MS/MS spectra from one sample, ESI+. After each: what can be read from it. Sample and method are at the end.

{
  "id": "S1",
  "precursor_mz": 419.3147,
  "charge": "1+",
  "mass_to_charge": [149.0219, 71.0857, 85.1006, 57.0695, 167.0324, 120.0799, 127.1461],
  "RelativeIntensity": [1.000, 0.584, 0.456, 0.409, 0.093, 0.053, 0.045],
  "ann": ["", "C5H11+", "C6H13+", "C4H9+", "", "", ""]
}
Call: C26H43O4+; most likely C26H42O4 as [M+H]+. No structure assigned. This scan alone may not settle the call. Estimated probability 0.88. RT = 10.6 min.
Ranked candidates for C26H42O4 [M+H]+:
  12% Bis(3,5,5-trimethylhexyl) phthalate, CC(CCOC(=O)c1ccccc1C(=O)OCCC(C)CC(C)(C)C)CC(C)(C)C
  11% Diisononyl phthalate, CC(C)CCCCCCOC(=O)c1ccccc1C(=O)OCCCCCCC(C)C
  3% CC(C)CCCCCCCOC(=O)c1ccccc1C(=O)OCCCCCC(C)C
  74% none of these

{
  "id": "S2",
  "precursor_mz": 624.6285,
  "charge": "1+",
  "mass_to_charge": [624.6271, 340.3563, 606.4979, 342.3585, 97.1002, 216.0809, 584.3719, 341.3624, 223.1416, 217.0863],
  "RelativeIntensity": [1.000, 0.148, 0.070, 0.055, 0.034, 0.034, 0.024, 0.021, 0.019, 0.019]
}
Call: Ion formula probably C40H82NO3+. RT = 10.9 min

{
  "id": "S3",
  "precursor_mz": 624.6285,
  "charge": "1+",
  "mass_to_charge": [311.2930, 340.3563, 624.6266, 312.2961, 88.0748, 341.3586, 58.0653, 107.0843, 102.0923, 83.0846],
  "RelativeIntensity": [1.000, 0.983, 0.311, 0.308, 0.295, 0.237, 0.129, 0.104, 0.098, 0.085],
  "ann": ["C20H39O2+", "C22H46NO+", "precursor", "", "C4H10NO+", "", "C3H8N+", "", "", "C6H11+"]
}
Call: Tentatively 2-[2-hydroxyethyl(octadecyl)amino]ethyl octadecanoate, CCCCCCCCCCCCCCCCCCN(CCO)CCOC(=O)CCCCCCCCCCCCCCCCC or a related isomer (C40H81NO3, [M+H]+). Estimated probability 0.69. RT = 10.8 min.
Ranked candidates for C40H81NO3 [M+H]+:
  69% 2-[2-hydroxyethyl(octadecyl)amino]ethyl octadecanoate, CCCCCCCCCCCCCCCCCCN(CCO)CCOC(=O)CCCCCCCCCCCCCCCCC
  31% none of these

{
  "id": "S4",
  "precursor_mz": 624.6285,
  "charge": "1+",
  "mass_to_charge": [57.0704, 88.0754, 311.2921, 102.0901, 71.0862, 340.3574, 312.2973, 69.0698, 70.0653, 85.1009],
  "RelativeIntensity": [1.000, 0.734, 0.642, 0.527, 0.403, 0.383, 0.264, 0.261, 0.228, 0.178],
  "ann": ["C4H9+", "C4H10NO+", "C20H39O2+", "", "C5H11+", "C22H46NO+", "", "C5H9+", "C4H8N+", "C6H13+"]
}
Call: C40H82NO3+; most likely C40H81NO3 as [M+H]+. No structure assigned. Likely class: Fatty Acyls. Estimated probability 0.70. RT = 10.6 min.
Ranked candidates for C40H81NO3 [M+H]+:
  48% 2-[2-hydroxyethyl(octadecyl)amino]ethyl octadecanoate, CCCCCCCCCCCCCCCCCCN(CCO)CCOC(=O)CCCCCCCCCCCCCCCCC
  52% none of these

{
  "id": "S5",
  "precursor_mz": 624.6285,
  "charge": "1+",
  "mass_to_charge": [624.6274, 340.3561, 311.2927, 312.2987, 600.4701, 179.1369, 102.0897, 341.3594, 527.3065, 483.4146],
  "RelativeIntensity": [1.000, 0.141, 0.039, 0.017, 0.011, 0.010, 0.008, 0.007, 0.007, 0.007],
  "ann": ["precursor", "C22H46NO+", "C20H39O2+", "", "", "", "", "", "", ""]
}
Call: The ion is C40H82NO3+. This scan alone may not settle the call. Estimated probability 0.90. RT = 10.5 min

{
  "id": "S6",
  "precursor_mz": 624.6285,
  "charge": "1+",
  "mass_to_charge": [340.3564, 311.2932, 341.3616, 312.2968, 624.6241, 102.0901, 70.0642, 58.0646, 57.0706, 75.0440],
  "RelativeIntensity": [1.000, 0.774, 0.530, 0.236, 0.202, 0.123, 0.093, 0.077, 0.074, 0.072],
  "ann": ["C22H46NO+", "C20H39O2+", "", "", "precursor", "", "C4H8N+", "C3H8N+", "C4H9+", "C3H7O2+"]
}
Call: Tentatively 2-[2-hydroxyethyl(octadecyl)amino]ethyl octadecanoate, CCCCCCCCCCCCCCCCCCN(CCO)CCOC(=O)CCCCCCCCCCCCCCCCC or a related isomer (C40H81NO3, [M+H]+). Likely class: Fatty Acyls. Estimated probability 0.69. RT = 10.8 min.
Ranked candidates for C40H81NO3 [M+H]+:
  69% 2-[2-hydroxyethyl(octadecyl)amino]ethyl octadecanoate, CCCCCCCCCCCCCCCCCCN(CCO)CCOC(=O)CCCCCCCCCCCCCCCCC
  31% none of these

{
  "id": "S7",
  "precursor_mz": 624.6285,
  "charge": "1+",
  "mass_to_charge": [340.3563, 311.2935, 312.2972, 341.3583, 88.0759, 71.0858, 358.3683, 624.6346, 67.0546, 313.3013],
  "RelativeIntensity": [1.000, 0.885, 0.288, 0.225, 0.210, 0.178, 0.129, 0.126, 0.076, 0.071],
  "ann": ["C22H46NO+", "C20H39O2+", "", "", "C4H10NO+", "C5H11+", "C22H48NO2+", "precursor", "C5H7+", ""]
}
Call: Tentatively 2-[2-hydroxyethyl(octadecyl)amino]ethyl octadecanoate, CCCCCCCCCCCCCCCCCCN(CCO)CCOC(=O)CCCCCCCCCCCCCCCCC or a related isomer (C40H81NO3, [M+H]+). Likely class: Fatty Acyls. Estimated probability 0.70. RT = 10.8 min.
Ranked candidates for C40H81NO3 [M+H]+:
  70% 2-[2-hydroxyethyl(octadecyl)amino]ethyl octadecanoate, CCCCCCCCCCCCCCCCCCN(CCO)CCOC(=O)CCCCCCCCCCCCCCCCC
  30% none of these

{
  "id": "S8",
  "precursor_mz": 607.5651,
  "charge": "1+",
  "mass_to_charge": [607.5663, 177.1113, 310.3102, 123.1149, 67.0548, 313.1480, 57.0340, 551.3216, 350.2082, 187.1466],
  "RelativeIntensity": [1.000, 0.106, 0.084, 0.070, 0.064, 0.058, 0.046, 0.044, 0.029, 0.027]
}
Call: Ion formula probably C39H75O4+. RT = 10.7 min

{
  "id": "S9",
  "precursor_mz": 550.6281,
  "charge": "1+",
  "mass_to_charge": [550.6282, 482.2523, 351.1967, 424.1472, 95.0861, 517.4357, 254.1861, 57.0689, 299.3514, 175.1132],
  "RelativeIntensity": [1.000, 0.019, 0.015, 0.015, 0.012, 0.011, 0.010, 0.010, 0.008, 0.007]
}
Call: Ion formula probably C38H80N+. RT = 10.1 min

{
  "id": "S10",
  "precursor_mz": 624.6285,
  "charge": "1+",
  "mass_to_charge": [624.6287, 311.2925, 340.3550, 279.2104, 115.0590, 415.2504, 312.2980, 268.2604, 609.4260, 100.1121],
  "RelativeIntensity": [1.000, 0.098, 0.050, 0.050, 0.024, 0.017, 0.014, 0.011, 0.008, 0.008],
  "ann": ["precursor", "C20H39O2+", "C22H46NO+", "", "", "", "", "", "", "C6H14N+"]
}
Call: Ion formula probably C40H82NO3+. Estimated probability 0.87. RT = 10.9 min.
Ranked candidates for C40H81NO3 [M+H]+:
  27% 2-[2-hydroxyethyl(octadecyl)amino]ethyl octadecanoate, CCCCCCCCCCCCCCCCCCN(CCO)CCOC(=O)CCCCCCCCCCCCCCCCC
  73% none of these

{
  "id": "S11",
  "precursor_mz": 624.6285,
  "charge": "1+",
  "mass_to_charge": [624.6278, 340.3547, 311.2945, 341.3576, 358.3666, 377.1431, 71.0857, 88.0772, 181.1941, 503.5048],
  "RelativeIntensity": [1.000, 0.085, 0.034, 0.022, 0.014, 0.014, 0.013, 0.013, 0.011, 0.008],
  "ann": ["precursor", "C22H46NO+", "C20H39O2+", "", "C22H48NO2+", "", "C5H11+", "", "C13H25+", ""]
}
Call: The ion is C40H82NO3+. This scan alone may not settle the call. Estimated probability 0.96. RT = 10.5 min.
Ranked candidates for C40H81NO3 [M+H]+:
  21% 2-[2-hydroxyethyl(octadecyl)amino]ethyl octadecanoate, CCCCCCCCCCCCCCCCCCN(CCO)CCOC(=O)CCCCCCCCCCCCCCCCC
  79% none of these

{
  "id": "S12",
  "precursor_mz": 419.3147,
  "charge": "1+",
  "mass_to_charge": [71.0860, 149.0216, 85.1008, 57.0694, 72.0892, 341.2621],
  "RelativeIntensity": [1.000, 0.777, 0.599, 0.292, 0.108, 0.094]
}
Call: Low-mass fragments fit 85.1008 C6H13+, 71.0860 C5H11+, 57.0694 C4H9+. No confident formula. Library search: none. RT = 10.7 min

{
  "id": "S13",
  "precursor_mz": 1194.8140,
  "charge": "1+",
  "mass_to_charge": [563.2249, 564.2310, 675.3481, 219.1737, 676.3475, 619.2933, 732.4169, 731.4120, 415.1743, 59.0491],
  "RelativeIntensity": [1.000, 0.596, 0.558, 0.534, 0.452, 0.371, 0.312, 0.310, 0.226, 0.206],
  "ann": ["", "", "C40H51O9+", "C15H23O+", "C39H50NO9+", "", "", "C44H59O9+", "C23H27O7+", "C3H7O+"]
}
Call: Ion formula probably C73H112NO12+. This ion alone may not settle the call. Estimated probability 0.59. RT = 10.9 min

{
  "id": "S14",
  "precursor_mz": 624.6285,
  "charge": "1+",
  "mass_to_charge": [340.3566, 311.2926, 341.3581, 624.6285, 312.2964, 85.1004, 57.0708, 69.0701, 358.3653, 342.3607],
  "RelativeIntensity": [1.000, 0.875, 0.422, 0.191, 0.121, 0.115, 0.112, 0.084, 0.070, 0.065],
  "ann": ["C22H46NO+", "C20H39O2+", "", "precursor", "", "C6H13+", "", "C5H9+", "C22H48NO2+", ""]
}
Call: Tentatively 2-[2-hydroxyethyl(octadecyl)amino]ethyl octadecanoate, CCCCCCCCCCCCCCCCCCN(CCO)CCOC(=O)CCCCCCCCCCCCCCCCC or a related isomer (C40H81NO3, [M+H]+). Estimated probability 0.69. RT = 10.7 min.
Ranked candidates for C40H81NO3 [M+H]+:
  69% 2-[2-hydroxyethyl(octadecyl)amino]ethyl octadecanoate, CCCCCCCCCCCCCCCCCCN(CCO)CCOC(=O)CCCCCCCCCCCCCCCCC
  31% none of these

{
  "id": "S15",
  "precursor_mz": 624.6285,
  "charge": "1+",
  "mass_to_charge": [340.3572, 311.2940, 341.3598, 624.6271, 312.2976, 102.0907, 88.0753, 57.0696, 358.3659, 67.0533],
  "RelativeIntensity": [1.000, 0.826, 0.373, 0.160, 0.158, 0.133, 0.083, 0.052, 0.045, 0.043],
  "ann": ["C22H46NO+", "C20H39O2+", "", "precursor", "", "C5H12NO+", "C4H10NO+", "C4H9+", "C22H48NO2+", "C5H7+"]
}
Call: [M+H]+ of C40H81NO3; probably 2-[2-hydroxyethyl(octadecyl)amino]ethyl octadecanoate, CCCCCCCCCCCCCCCCCCN(CCO)CCOC(=O)CCCCCCCCCCCCCCCCC or a near isomer. Estimated probability 0.70. RT = 10.5 min.
Ranked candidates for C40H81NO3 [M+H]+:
  70% 2-[2-hydroxyethyl(octadecyl)amino]ethyl octadecanoate, CCCCCCCCCCCCCCCCCCN(CCO)CCOC(=O)CCCCCCCCCCCCCCCCC
  30% none of these

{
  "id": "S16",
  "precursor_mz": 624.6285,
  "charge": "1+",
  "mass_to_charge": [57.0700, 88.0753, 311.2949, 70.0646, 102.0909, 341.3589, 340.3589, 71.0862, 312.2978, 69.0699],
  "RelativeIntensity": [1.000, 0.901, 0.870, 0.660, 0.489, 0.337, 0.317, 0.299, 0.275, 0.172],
  "ann": ["C4H9+", "C4H10NO+", "C20H39O2+", "C4H8N+", "C5H12NO+", "", "", "C5H11+", "", "C5H9+"]
}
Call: C40H82NO3+; most likely C40H81NO3 as [M+H]+. No structure assigned. Likely class: Fatty Acyls. Estimated probability 0.70. RT = 10.7 min.
Ranked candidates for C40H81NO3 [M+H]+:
  48% 2-[2-hydroxyethyl(octadecyl)amino]ethyl octadecanoate, CCCCCCCCCCCCCCCCCCN(CCO)CCOC(=O)CCCCCCCCCCCCCCCCC
  52% none of these

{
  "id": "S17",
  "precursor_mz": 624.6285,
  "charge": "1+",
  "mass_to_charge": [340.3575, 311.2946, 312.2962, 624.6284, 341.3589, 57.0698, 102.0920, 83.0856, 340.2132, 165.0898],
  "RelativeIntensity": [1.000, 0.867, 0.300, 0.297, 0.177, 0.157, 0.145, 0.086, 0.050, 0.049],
  "ann": ["C22H46NO+", "C20H39O2+", "", "precursor", "", "C4H9+", "C5H12NO+", "C6H11+", "", ""]
}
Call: Tentatively 2-[2-hydroxyethyl(octadecyl)amino]ethyl octadecanoate, CCCCCCCCCCCCCCCCCCN(CCO)CCOC(=O)CCCCCCCCCCCCCCCCC or a related isomer (C40H81NO3, [M+H]+). Likely class: Fatty Acyls. Estimated probability 0.69. RT = 10.8 min.
Ranked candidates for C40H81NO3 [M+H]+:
  69% 2-[2-hydroxyethyl(octadecyl)amino]ethyl octadecanoate, CCCCCCCCCCCCCCCCCCN(CCO)CCOC(=O)CCCCCCCCCCCCCCCCC
  31% none of these

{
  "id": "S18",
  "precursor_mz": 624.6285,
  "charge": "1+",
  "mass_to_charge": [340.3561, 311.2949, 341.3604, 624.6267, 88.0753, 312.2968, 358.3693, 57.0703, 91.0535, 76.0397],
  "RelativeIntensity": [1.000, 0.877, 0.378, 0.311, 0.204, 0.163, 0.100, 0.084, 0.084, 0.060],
  "ann": ["C22H46NO+", "C20H39O2+", "", "precursor", "C4H10NO+", "", "", "C4H9+", "C7H7+", "C2H6NO2+"]
}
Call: Tentatively 2-[2-hydroxyethyl(octadecyl)amino]ethyl octadecanoate, CCCCCCCCCCCCCCCCCCN(CCO)CCOC(=O)CCCCCCCCCCCCCCCCC or a related isomer (C40H81NO3, [M+H]+). Likely class: Fatty Acyls. Estimated probability 0.69. RT = 10.8 min.
Ranked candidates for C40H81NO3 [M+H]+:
  69% 2-[2-hydroxyethyl(octadecyl)amino]ethyl octadecanoate, CCCCCCCCCCCCCCCCCCN(CCO)CCOC(=O)CCCCCCCCCCCCCCCCC
  31% none of these

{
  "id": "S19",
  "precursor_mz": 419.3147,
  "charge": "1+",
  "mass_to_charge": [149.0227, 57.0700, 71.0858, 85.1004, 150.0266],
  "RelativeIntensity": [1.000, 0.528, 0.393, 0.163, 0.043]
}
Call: Ranked ion formulas (unconfirmed): C26H43O4+ (score 0.87, explains 72%). Top candidate: [M+H]+ of C26H42O4. Under C26H43O4+: main product ions: 149.0227 C8H5O3+, 85.1004 C6H13+, 71.0858 C5H11+, 57.0700 C4H9+. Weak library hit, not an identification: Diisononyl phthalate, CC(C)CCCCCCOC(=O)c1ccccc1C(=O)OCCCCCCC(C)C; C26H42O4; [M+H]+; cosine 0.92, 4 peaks. RT = 10.6 min

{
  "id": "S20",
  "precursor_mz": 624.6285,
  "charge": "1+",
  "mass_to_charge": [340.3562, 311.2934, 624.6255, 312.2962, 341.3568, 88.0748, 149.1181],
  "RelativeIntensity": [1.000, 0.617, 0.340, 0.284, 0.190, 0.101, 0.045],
  "ann": ["C22H46NO+", "C20H39O2+", "precursor", "", "", "C4H10NO+", ""]
}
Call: [M+H]+ of C40H81NO3; probably 2-[2-hydroxyethyl(octadecyl)amino]ethyl octadecanoate, CCCCCCCCCCCCCCCCCCN(CCO)CCOC(=O)CCCCCCCCCCCCCCCCC or a near isomer. Estimated probability 0.70. RT = 10.7 min.
Ranked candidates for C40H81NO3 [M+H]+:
  70% 2-[2-hydroxyethyl(octadecyl)amino]ethyl octadecanoate, CCCCCCCCCCCCCCCCCCN(CCO)CCOC(=O)CCCCCCCCCCCCCCCCC
  30% none of these

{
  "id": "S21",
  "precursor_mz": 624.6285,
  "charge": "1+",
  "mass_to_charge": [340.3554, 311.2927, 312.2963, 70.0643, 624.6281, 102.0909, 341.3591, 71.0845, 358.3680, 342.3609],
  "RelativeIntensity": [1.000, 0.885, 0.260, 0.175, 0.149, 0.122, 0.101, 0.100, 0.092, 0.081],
  "ann": ["C22H46NO+", "C20H39O2+", "", "C4H8N+", "precursor", "C5H12NO+", "", "C5H11+", "C22H48NO2+", ""]
}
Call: Tentatively 2-[2-hydroxyethyl(octadecyl)amino]ethyl octadecanoate, CCCCCCCCCCCCCCCCCCN(CCO)CCOC(=O)CCCCCCCCCCCCCCCCC or a related isomer (C40H81NO3, [M+H]+). Likely class: Fatty Acyls. Estimated probability 0.70. RT = 10.9 min.
Ranked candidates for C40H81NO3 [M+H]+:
  70% 2-[2-hydroxyethyl(octadecyl)amino]ethyl octadecanoate, CCCCCCCCCCCCCCCCCCN(CCO)CCOC(=O)CCCCCCCCCCCCCCCCC
  30% none of these

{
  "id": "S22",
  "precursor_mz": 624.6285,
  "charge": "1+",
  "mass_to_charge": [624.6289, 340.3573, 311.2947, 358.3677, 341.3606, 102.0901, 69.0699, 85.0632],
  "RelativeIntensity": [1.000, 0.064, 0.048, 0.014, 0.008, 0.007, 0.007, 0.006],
  "ann": ["precursor", "C22H46NO+", "C20H39O2+", "C22H48NO2+", "", "", "C5H9+", ""]
}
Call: C40H82NO3+; most likely C40H81NO3 as [M+H]+. No structure assigned. Estimated probability 0.94. RT = 10.2 min.
Ranked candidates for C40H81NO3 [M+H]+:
  30% 2-[2-hydroxyethyl(octadecyl)amino]ethyl octadecanoate, CCCCCCCCCCCCCCCCCCN(CCO)CCOC(=O)CCCCCCCCCCCCCCCCC
  70% none of these

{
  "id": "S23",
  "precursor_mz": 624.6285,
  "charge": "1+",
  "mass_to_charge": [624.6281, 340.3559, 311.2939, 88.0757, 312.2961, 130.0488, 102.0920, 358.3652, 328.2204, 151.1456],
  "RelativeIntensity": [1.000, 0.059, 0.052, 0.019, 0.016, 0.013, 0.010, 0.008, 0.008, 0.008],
  "ann": ["precursor", "C22H46NO+", "C20H39O2+", "C4H10NO+", "", "", "C5H12NO+", "C22H48NO2+", "", ""]
}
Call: Tentatively 2-[2-hydroxyethyl(octadecyl)amino]ethyl octadecanoate, CCCCCCCCCCCCCCCCCCN(CCO)CCOC(=O)CCCCCCCCCCCCCCCCC or a related isomer (C40H81NO3, [M+H]+). Estimated probability 0.67. RT = 10.5 min.
Ranked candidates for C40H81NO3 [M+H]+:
  67% 2-[2-hydroxyethyl(octadecyl)amino]ethyl octadecanoate, CCCCCCCCCCCCCCCCCCN(CCO)CCOC(=O)CCCCCCCCCCCCCCCCC
  33% none of these

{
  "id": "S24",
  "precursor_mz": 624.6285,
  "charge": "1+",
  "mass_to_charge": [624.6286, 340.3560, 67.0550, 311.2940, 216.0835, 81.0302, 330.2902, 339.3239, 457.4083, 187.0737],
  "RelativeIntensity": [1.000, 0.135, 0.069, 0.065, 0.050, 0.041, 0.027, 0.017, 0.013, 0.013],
  "ann": ["precursor", "C22H46NO+", "C5H7+", "C20H39O2+", "", "", "", "C22H43O2+", "", ""]
}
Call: Ion formula probably C40H82NO3+. Estimated probability 0.85. RT = 10.8 min.
Ranked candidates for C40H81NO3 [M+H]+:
  24% 2-[2-hydroxyethyl(octadecyl)amino]ethyl octadecanoate, CCCCCCCCCCCCCCCCCCN(CCO)CCOC(=O)CCCCCCCCCCCCCCCCC
  76% none of these

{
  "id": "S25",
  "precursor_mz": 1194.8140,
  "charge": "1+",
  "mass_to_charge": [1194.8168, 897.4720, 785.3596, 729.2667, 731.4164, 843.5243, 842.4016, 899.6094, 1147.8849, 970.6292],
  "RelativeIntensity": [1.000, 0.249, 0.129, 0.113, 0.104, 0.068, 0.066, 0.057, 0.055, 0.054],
  "ann": ["precursor", "C53H69O12+", "", "", "", "C48H75O12+", "", "C52H85NO11+•", "", ""]
}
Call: Ion formula probably C73H112NO12+. This ion alone may not settle the call. Estimated probability 0.56. RT = 10.9 min

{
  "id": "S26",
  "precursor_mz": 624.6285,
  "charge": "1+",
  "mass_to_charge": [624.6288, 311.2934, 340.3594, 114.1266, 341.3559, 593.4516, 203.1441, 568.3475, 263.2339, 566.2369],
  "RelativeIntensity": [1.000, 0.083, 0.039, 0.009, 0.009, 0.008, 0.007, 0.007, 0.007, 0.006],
  "ann": ["precursor", "C20H39O2+", "", "C7H16N+", "", "", "", "", "", ""]
}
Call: Ion formula probably C40H82NO3+. This scan alone may not settle the call. Estimated probability 0.89. RT = 10.5 min

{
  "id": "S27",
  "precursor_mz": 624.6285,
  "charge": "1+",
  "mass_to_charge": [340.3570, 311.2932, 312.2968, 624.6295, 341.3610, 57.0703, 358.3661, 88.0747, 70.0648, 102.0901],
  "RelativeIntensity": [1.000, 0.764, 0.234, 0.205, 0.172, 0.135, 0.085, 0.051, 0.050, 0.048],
  "ann": ["C22H46NO+", "C20H39O2+", "", "precursor", "", "C4H9+", "C22H48NO2+", "C4H10NO+", "C4H8N+", ""]
}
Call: [M+H]+ of C40H81NO3; probably 2-[2-hydroxyethyl(octadecyl)amino]ethyl octadecanoate, CCCCCCCCCCCCCCCCCCN(CCO)CCOC(=O)CCCCCCCCCCCCCCCCC or a near isomer. Likely class: Fatty Acyls. Estimated probability 0.70. RT = 10.6 min.
Ranked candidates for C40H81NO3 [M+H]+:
  70% 2-[2-hydroxyethyl(octadecyl)amino]ethyl octadecanoate, CCCCCCCCCCCCCCCCCCN(CCO)CCOC(=O)CCCCCCCCCCCCCCCCC
  30% none of these

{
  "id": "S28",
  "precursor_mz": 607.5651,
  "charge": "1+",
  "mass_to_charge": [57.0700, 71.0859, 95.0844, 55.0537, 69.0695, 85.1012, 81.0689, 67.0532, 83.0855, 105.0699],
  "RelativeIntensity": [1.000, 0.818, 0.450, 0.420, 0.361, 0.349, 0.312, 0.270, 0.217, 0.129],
  "ann": ["C4H9+", "C5H11+", "C7H11+", "C4H7+", "C5H9+", "C6H13+", "C6H9+", "C5H7+", "C6H11+", "C8H9+"]
}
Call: C39H75O4+; most likely C39H76O5 as [M+H-H2O]+. No structure assigned. Likely class: Glycerolipids. Estimated probability 0.85. RT = 10.1 min

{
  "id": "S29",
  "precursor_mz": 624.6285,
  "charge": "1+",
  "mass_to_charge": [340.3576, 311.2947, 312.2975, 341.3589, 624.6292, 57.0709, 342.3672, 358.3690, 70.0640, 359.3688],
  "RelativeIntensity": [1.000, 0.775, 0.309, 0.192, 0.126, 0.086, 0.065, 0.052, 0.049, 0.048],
  "ann": ["C22H46NO+", "C20H39O2+", "", "", "precursor", "", "", "C22H48NO2+", "C4H8N+", ""]
}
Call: The ion is C40H82NO3+. This scan alone may not settle the call. Estimated probability 0.96. RT = 10.7 min.
Ranked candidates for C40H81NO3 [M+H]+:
  21% 2-[2-hydroxyethyl(octadecyl)amino]ethyl octadecanoate, CCCCCCCCCCCCCCCCCCN(CCO)CCOC(=O)CCCCCCCCCCCCCCCCC
  79% none of these

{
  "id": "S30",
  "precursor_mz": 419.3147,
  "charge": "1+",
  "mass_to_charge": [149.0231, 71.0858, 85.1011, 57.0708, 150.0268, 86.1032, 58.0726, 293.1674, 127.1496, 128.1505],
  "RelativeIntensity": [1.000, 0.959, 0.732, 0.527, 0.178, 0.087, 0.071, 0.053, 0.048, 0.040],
  "ann": ["C8H5O3+", "C5H11+", "C6H13+", "", "", "", "", "", "", ""]
}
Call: C26H43O4+; most likely C26H42O4 as [M+H]+. No structure assigned. This scan alone may not settle the call. Estimated probability 0.86. RT = 9.9 min.
Ranked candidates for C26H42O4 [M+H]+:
  7% Diisononyl phthalate, CC(C)CCCCCCOC(=O)c1ccccc1C(=O)OCCCCCCC(C)C
  3% Maxacalcitol, C=C1C(=CC=C2CCCC3(C)C2CCC3C(C)OCCC(C)(C)O)CC(O)CC1O
  90% none of these

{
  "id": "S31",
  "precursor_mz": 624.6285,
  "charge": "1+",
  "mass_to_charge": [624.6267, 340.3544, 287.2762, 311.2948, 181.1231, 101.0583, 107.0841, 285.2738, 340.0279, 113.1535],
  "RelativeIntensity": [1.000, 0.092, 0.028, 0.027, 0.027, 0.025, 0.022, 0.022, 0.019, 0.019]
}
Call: The ion is C40H82NO3+. This scan alone may not settle the call. RT = 10.7 min

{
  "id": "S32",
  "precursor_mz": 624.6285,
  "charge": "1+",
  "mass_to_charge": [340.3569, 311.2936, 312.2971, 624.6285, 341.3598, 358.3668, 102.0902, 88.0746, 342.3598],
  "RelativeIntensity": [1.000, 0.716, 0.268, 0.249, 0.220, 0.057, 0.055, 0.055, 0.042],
  "ann": ["C22H46NO+", "C20H39O2+", "", "precursor", "", "C22H48NO2+", "C5H12NO+", "C4H10NO+", ""]
}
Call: [M+H]+ of C40H81NO3; probably 2-[2-hydroxyethyl(octadecyl)amino]ethyl octadecanoate, CCCCCCCCCCCCCCCCCCN(CCO)CCOC(=O)CCCCCCCCCCCCCCCCC or a near isomer. Estimated probability 0.70. RT = 10.5 min.
Ranked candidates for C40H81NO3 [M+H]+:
  70% 2-[2-hydroxyethyl(octadecyl)amino]ethyl octadecanoate, CCCCCCCCCCCCCCCCCCN(CCO)CCOC(=O)CCCCCCCCCCCCCCCCC
  30% none of these

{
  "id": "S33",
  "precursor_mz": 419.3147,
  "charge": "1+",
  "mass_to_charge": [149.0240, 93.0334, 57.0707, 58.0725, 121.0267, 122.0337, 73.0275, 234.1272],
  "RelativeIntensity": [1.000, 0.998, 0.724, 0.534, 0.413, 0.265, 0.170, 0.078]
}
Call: The ion is C26H43O4+. This scan alone may not settle the call. RT = 10.7 min

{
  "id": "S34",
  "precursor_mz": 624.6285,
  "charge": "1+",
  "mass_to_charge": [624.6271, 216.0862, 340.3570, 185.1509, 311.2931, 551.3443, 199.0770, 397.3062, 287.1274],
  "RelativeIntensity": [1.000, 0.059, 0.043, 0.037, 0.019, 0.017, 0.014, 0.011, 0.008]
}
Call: Ion formula probably C40H82NO3+. RT = 10.9 min

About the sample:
Source: Tunicata
MS platform: 6545 Q-TOF LC/MS
Study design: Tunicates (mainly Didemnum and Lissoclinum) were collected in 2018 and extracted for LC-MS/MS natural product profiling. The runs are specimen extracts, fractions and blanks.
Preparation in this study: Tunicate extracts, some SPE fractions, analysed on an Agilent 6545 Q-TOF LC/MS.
Method: Agilent 6545 Q-TOF LC/MS
Material: tunicate
Data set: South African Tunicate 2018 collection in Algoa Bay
